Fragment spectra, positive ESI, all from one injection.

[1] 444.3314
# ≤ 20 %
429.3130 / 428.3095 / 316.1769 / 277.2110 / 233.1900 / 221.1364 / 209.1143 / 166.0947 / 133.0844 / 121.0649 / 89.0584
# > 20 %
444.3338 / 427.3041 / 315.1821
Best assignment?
Composition C24H46NO6+; not identified further. This scan alone may not settle the call. Eluted at 9.3 min.

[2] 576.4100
# ≤ 20 %
561.3950 / 560.3853 / 447.2577 [C22H39O9+] / 321.2377 / 277.2138 [C18H29O2+] / 233.1885 [C16H25O+] / 221.1377 [C10H21O5+] / 177.1134 / 165.0900 [C10H13O2+] / 133.0852 [C6H13O3+] / 121.0634 [C8H9O+] / 89.0591 [C4H9O2+]
# > 20 %
576.4096 [precursor] / 559.3831 [C30H55O9+ (NH3 lost)]
Annotation?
[M+NH4]+ of C30H54O9, probably Anapoe-X-114, CC(C)(C)CC(C)(C)c1ccc(OCCOCCOCCOCCOCCOCCOCCOCCO)cc1. Estimated probability 0.74. Eluted at 9.3 min.
Possible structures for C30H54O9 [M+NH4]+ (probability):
  Anapoe-X-114, CC(C)(C)CC(C)(C)c1ccc(OCCOCCOCCOCCOCCOCCOCCOCCO)cc1, p=74%
  CCCCCCCCc1ccc(OCCOCCOCCOCCOCCOCCOCCOCCO)cc1, p=4%
  something else, p=22%

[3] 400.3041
# ≤ 20 %
400.3064 [precursor] / 385.1650 / 384.2870 / 383.2319 / 354.1731 / 321.2545 / 295.8835 / 272.1530 / 177.1096 / 163.1187 / 130.9984 / 121.0470
# > 20 %
383.2812 / 271.1542 [C14H23O5+]
Identity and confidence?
[M+NH4]+ of C22H38O5; best candidate, uncertain: Triton X-45(n=4), CC(C)(C)CC(C)(C)c1ccc(OCCOCCOCCOCCO)cc1. This scan alone may not settle the call. Estimated probability 0.52. Eluted at 9.4 min.
Possible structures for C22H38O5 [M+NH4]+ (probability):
  Triton X-45(n=4), CC(C)(C)CC(C)(C)c1ccc(OCCOCCOCCOCCO)cc1, p=52%
  something else, p=48%

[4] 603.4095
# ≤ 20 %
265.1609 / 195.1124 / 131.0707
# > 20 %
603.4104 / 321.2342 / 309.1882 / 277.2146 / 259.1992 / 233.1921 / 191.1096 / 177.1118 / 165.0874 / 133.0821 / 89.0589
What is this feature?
Best ion formula, uncertain: C32H59O10+. Another ion of the same compound would help confirm this. Eluted at 9.3 min.

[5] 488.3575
# ≤ 20 %
473.3506 / 360.2026 [C17H30NO7+] / 277.2094 / 233.1879 [C16H25O+] / 209.1165 [C12H17O3+] / 177.1108 / 165.0900 [C10H13O2+] / 133.0844 / 121.0605 / 89.0579
# > 20 %
488.3565 [precursor] / 472.3324 / 471.3298 [C26H47O7+ (NH3 lost)] / 359.2044 [C18H31O7+]
What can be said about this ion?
[M+NH4]+ of C26H46O7, probably CC(C)(C)CC(C)(C)c1ccc(OCCOCCOCCOCCOCCOCCO)cc1. Estimated probability 0.74. Eluted at 9.5 min.
Possible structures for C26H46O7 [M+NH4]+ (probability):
  CC(C)(C)CC(C)(C)c1ccc(OCCOCCOCCOCCOCCOCCO)cc1, p=74%
  something else, p=26%

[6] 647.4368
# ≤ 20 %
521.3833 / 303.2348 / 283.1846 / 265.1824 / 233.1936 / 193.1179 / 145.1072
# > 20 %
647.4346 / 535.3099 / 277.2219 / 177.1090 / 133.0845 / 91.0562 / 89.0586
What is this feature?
Best ion formula, uncertain: C34H63O11+. This scan alone may not settle the call. Eluted at 9.3 min.

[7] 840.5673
# ≤ 20 %
837.5865 / 824.5587 / 823.5367 [C42H79O15+ (NH3 lost)] / 670.1751 / 632.5507 / 519.2510 / 409.2850 [C31H37+] / 277.2164 [C18H29O2+] / 234.1959 / 233.1883 [C16H25O+] / 165.0866 / 148.0839 / 121.0629 [C8H9O+]
# > 20 %
840.5636 [precursor]
What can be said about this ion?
Best ion formula, uncertain: C42H82NO15+. This scan alone may not settle the call. Estimated probability 0.79. Eluted at 9.5 min.
Possible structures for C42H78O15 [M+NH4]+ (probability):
  Triton X-100.14, CC(C)(C)CC(C)(C)c1ccc(OCCOCCOCCOCCOCCOCCOCCOCCOCCOCCOCCOCCOCCOCCO)cc1, p=11%
  CCCCCCCCc1ccc(OCCOCCOCCOCCOCCOCCOCCOCCOCCOCCOCCOCCOCCOCCO)cc1, p=8%
  something else, p=81%

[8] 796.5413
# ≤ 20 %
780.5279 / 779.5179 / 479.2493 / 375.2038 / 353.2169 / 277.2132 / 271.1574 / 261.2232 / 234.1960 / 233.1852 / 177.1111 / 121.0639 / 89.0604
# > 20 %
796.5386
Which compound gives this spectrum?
Best ion formula, uncertain: C40H78NO14+. Eluted at 9.3 min.

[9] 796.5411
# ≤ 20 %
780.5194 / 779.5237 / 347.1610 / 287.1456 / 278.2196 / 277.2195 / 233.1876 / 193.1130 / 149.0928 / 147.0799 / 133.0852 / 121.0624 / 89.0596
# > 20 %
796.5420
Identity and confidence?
Best ion formula, uncertain: C40H78NO14+. Eluted at 9.3 min.

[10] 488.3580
# ≤ 20 %
472.3369 / 360.2092 / 321.2453 / 277.2157 / 233.1870 [C16H25O+] / 177.1128 / 165.0903 [C10H13O2+] / 147.0801 [C10H11O+] / 121.0644 [C8H9O+] / 89.0603
# > 20 %
488.3592 [precursor] / 471.3314 [C26H47O7+ (NH3 lost)] / 359.2041 [C18H31O7+] / 133.0857
What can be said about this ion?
[M+NH4]+ of C26H46O7, probably CC(C)(C)CC(C)(C)c1ccc(OCCOCCOCCOCCOCCOCCO)cc1. Class: Benzene and substituted derivatives. Estimated probability 0.75. Eluted at 9.5 min.
Possible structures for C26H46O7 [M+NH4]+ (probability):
  CC(C)(C)CC(C)(C)c1ccc(OCCOCCOCCOCCOCCOCCO)cc1, p=75%
  something else, p=25%

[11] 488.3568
# ≤ 20 %
486.1124 / 473.3357 / 360.2092 / 277.2127 / 233.1877 [C16H25O+] / 177.1128 / 165.0971 / 133.0839 / 121.0639 [C8H9O+] / 89.0581
# > 20 %
488.3573 [precursor] / 472.3371 / 471.3318 [C26H47O7+ (NH3 lost)] / 359.2061 [C18H31O7+]
Annotation?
[M+NH4]+ of C26H46O7, probably CC(C)(C)CC(C)(C)c1ccc(OCCOCCOCCOCCOCCOCCO)cc1. Estimated probability 0.74. Eluted at 9.3 min.
Possible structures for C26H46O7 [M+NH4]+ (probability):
  CC(C)(C)CC(C)(C)c1ccc(OCCOCCOCCOCCOCCOCCO)cc1, p=74%
  something else, p=26%

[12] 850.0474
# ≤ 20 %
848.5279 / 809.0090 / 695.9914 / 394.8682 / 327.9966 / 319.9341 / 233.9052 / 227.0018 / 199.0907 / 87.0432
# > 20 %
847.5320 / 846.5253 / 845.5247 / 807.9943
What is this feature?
Precursor loses C3H6 to 807.9943. Fragments with one fitting formula: 87.0432 C4H7O2+. Eluted at 9.5 min.

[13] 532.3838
# ≤ 20 %
517.3562 / 516.3642 / 403.2283 [C20H35O8+] / 321.2402 / 277.2151 [C18H29O2+] / 233.1880 [C16H25O+] / 177.1095 / 165.0901 [C10H13O2+] / 147.0802 [C10H11O+] / 133.0850 / 121.0653 [C8H9O+] / 89.0586
# > 20 %
532.3817 [precursor] / 515.3569 [C28H51O8+ (NH3 lost)]
What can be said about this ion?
[M+NH4]+ of C28H50O8, probably CC(C)(C)CC(C)(C)c1ccc(OCCOCCOCCOCCOCCOCCOCCO)cc1. Estimated probability 0.75. Eluted at 9.3 min.
Possible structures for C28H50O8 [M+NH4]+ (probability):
  CC(C)(C)CC(C)(C)c1ccc(OCCOCCOCCOCCOCCOCCOCCO)cc1, p=75%
  CCCCCC(C)(C)c1ccc(OCCOCCOCCOCCOCCOCCOCCO)cc1, p=4%
  something else, p=21%

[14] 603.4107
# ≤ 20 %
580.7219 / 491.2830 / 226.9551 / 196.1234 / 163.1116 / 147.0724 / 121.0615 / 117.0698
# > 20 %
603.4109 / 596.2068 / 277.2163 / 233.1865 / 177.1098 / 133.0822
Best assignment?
Best ion formula, uncertain: C32H59O10+. Some main peaks are unassigned, so the spectrum may be mixed. Eluted at 9.3 min.

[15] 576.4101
# ≤ 20 %
561.3913 / 560.3861 / 447.2591 [C22H39O9+] / 321.2382 / 277.2161 [C18H29O2+] / 233.1892 [C16H25O+] / 177.1095 / 165.0870 / 147.0784 [C10H11O+] / 133.0846 [C6H13O3+] / 121.0630 [C8H9O+] / 89.0587 [C4H9O2+]
# > 20 %
576.4094 [precursor] / 559.3842 [C30H55O9+ (NH3 lost)]
Which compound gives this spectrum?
[M+NH4]+ of C30H54O9, probably Anapoe-X-114, CC(C)(C)CC(C)(C)c1ccc(OCCOCCOCCOCCOCCOCCOCCOCCO)cc1. Class: Benzene and substituted derivatives. Estimated probability 0.74. Eluted at 9.3 min.
Possible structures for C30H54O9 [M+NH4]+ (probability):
  Anapoe-X-114, CC(C)(C)CC(C)(C)c1ccc(OCCOCCOCCOCCOCCOCCOCCOCCO)cc1, p=74%
  CCCCCCCCc1ccc(OCCOCCOCCOCCOCCOCCOCCOCCO)cc1, p=4%
  something else, p=22%

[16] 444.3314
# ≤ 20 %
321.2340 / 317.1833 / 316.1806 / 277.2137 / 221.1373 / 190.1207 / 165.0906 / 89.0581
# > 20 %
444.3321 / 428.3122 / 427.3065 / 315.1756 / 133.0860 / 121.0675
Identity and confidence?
Composition C24H46NO6+; not identified further. This scan alone may not settle the call. Eluted at 9.3 min.

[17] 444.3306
# ≤ 20 %
429.3204 / 428.3098 / 321.9581 / 316.1784 / 277.2148 / 234.1911 / 233.1872 [C16H25O+] / 165.0878 / 133.0827 / 121.0652 [C8H9O+] / 89.0597
# > 20 %
444.3347 [precursor] / 427.3022 [C24H43O6+ (NH3 lost)] / 315.1792 [C16H27O6+]
Identity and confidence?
[M+NH4]+ of C24H42O6, probably CC(C)(C)CC(C)(C)c1ccc(OCCOCCOCCOCCOCCO)cc1. Estimated probability 0.72. Eluted at 9.3 min.
Possible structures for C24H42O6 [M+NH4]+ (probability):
  CC(C)(C)CC(C)(C)c1ccc(OCCOCCOCCOCCOCCO)cc1, p=72%
  CCCCCC(C)(C)c1ccc(OCCOCCOCCOCCOCCO)cc1, p=5%
  something else, p=23%

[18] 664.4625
# ≤ 20 %
649.4355 / 648.4409 / 647.4352 [C34H63O11+ (NH3 lost)] / 322.2447 / 277.2159 [C18H29O2+] / 234.1948 / 233.1862 / 177.1128 / 165.0917 / 147.0821 / 133.0860 [C6H13O3+] / 121.0663 / 89.0590 [C4H9O2+]
# > 20 %
664.4626 [precursor]
What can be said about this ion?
Best ion formula, uncertain: C34H66NO11+. Estimated probability 0.60. Eluted at 9.3 min.

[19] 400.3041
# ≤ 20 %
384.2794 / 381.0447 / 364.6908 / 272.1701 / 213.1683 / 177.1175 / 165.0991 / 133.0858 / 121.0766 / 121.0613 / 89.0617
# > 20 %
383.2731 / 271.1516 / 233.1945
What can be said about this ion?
Composition C22H42NO5+; not identified further. This scan alone may not settle the call. Eluted at 9.4 min.

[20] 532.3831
# ≤ 20 %
516.3600 / 403.2297 [C20H35O8+] / 278.2201 / 277.2119 / 234.1913 / 209.1128 / 177.1161 / 165.0851 / 133.0845 / 121.0645 [C8H9O+] / 89.0597
# > 20 %
532.3839 [precursor] / 515.3562 [C28H51O8+ (NH3 lost)] / 233.1880 [C16H25O+]
Annotation?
[M+NH4]+ of C28H50O8, probably CC(C)(C)CC(C)(C)c1ccc(OCCOCCOCCOCCOCCOCCOCCO)cc1. Class: Benzene and substituted derivatives. Estimated probability 0.75. Eluted at 9.2 min.
Possible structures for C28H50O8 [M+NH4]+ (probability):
  CC(C)(C)CC(C)(C)c1ccc(OCCOCCOCCOCCOCCOCCOCCO)cc1, p=75%
  CCCCCC(C)(C)c1ccc(OCCOCCOCCOCCOCCOCCOCCO)cc1, p=4%
  something else, p=21%

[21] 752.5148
# ≤ 20 %
736.4986 / 735.4947 / 303.2270 / 277.2158 [C18H29O2+] / 233.1901 [C16H25O+] / 216.0966 / 177.1142 / 165.0910 [C10H13O2+] / 150.0690 / 133.0853 [C6H13O3+] / 121.0643 [C8H9O+] / 117.0900 [C6H13O2+] / 89.0619
# > 20 %
752.5136 [precursor]
What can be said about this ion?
Best ion formula, uncertain: C38H74NO13+. Estimated probability 0.80. Eluted at 9.3 min.
Possible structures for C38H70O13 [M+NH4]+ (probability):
  CCCCCCCCc1ccc(OCCOCCOCCOCCOCCOCCOCCOCCOCCOCCOCCOCCO)cc1, p=10%
  CC(C)(C)CC(C)(C)c1ccc(OCCOCCOCCOCCOCCOCCOCCOCCOCCOCCOCCOCCO)cc1, p=7%
  something else, p=83%

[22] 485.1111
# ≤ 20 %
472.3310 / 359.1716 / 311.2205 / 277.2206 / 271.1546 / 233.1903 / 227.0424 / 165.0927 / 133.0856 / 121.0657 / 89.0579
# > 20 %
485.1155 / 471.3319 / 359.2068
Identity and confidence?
Fragments with one fitting formula: 89.0579 C4H9O2+. Often a marker: 89.0579 (polyethylene glycol unit); isomers are possible. Eluted at 9.2 min.

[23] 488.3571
# ≤ 20 %
475.2999 / 473.3362 / 360.2090 / 277.2138 / 233.1888 [C16H25O+] / 177.1131 / 165.0871 / 133.0858 / 121.0640 [C8H9O+] / 89.0598
# > 20 %
488.3584 [precursor] / 472.3340 / 471.3304 [C26H47O7+ (NH3 lost)] / 359.2057 [C18H31O7+]
Best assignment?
[M+NH4]+ of C26H46O7, probably CC(C)(C)CC(C)(C)c1ccc(OCCOCCOCCOCCOCCOCCO)cc1. Estimated probability 0.75. Eluted at 9.4 min.
Possible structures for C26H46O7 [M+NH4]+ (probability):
  CC(C)(C)CC(C)(C)c1ccc(OCCOCCOCCOCCOCCOCCO)cc1, p=75%
  something else, p=25%

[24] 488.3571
# ≤ 20 %
486.2643 / 360.2072 / 277.2156 / 233.1847 / 209.1217 / 177.1122 / 165.0885 / 133.0849 / 121.0648 [C8H9O+] / 89.0608
# > 20 %
488.3594 [precursor] / 472.3332 / 471.3292 [C26H47O7+ (NH3 lost)] / 359.2046 [C18H31O7+]
Best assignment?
[M+NH4]+ of C26H46O7, probably CC(C)(C)CC(C)(C)c1ccc(OCCOCCOCCOCCOCCOCCO)cc1. Estimated probability 0.75. Eluted at 9.4 min.
Possible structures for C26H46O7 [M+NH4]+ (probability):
  CC(C)(C)CC(C)(C)c1ccc(OCCOCCOCCOCCOCCOCCO)cc1, p=75%
  something else, p=25%

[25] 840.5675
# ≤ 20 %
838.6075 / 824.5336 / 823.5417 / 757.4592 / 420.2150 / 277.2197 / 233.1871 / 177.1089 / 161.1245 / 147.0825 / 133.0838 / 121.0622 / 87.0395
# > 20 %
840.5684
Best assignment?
Best ion formula, uncertain: C42H82NO15+. Eluted at 9.4 min.

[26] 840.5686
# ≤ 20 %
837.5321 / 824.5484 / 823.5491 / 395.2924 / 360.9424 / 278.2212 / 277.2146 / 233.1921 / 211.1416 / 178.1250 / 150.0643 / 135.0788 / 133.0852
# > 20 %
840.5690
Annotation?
Best ion formula, uncertain: C42H82NO15+. This scan alone may not settle the call. Eluted at 9.5 min.

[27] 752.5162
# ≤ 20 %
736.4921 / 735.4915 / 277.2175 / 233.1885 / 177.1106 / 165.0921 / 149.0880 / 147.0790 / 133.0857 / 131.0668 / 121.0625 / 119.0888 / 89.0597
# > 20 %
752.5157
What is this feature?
Best ion formula, uncertain: C38H74NO13+. Eluted at 9.3 min.

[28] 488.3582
# ≤ 20 %
473.3354 / 360.2056 / 321.2433 / 277.2144 / 271.1602 / 209.1148 [C12H17O3+] / 177.1113 / 165.0910 [C10H13O2+] / 133.0850 / 121.0638 [C8H9O+]
# > 20 %
488.3576 [precursor] / 472.3341 / 471.3302 [C26H47O7+ (NH3 lost)] / 359.2034 [C18H31O7+]
Which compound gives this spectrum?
[M+NH4]+ of C26H46O7, probably CC(C)(C)CC(C)(C)c1ccc(OCCOCCOCCOCCOCCOCCO)cc1. Estimated probability 0.75. Eluted at 9.3 min.
Possible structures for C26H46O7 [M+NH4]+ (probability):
  CC(C)(C)CC(C)(C)c1ccc(OCCOCCOCCOCCOCCOCCO)cc1, p=75%
  something else, p=25%

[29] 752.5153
# ≤ 20 %
736.4952 / 735.4854 [C38H71O13+ (NH3 lost)] / 445.2231 [C18H37O12+] / 277.2197 / 265.1546 / 259.2023 [C18H27O+] / 233.1870 [C16H25O+] / 178.1157 / 177.1031 / 163.1085 / 133.0845 [C6H13O3+] / 121.0625 / 89.0574
# > 20 %
752.5157 [precursor]
Which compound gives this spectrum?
Best ion formula, uncertain: C38H74NO13+. Estimated probability 0.84. Eluted at 9.2 min.
Possible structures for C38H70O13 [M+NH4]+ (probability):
  CC(C)(C)CC(C)(C)c1ccc(OCCOCCOCCOCCOCCOCCOCCOCCOCCOCCOCCOCCO)cc1, p=10%
  CCCCCCCCc1ccc(OCCOCCOCCOCCOCCOCCOCCOCCOCCOCCOCCOCCO)cc1, p=6%
  something else, p=84%

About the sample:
Organism: Citrus sinensis
MS platform: maXis 4G
Material: leaf
Extract: ethanol (100%)
Data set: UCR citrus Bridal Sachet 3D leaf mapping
Keywords: citrus, orange, HLB, greening, leaf
Accession: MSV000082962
